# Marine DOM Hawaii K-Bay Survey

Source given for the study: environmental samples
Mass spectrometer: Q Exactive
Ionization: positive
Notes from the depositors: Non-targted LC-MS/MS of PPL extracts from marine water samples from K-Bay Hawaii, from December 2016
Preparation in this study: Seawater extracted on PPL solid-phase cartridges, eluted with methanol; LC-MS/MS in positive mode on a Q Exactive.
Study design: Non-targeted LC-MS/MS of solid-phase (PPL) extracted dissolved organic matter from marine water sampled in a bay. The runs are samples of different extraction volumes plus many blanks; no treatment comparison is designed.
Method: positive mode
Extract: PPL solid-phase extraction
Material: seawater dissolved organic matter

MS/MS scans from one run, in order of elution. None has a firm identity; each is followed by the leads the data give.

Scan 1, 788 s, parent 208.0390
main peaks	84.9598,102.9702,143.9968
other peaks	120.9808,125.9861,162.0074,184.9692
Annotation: Probably not a sample metabolite as such: calcium adduct ion, CaC7H10N3O2+.

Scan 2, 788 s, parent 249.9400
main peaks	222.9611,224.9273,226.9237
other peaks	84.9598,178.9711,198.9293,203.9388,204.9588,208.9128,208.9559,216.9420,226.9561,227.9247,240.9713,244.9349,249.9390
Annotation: Likely inorganic or metal-containing ion.

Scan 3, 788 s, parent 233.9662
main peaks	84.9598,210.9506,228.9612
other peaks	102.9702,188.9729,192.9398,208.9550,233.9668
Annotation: Likely inorganic or metal-containing ion.
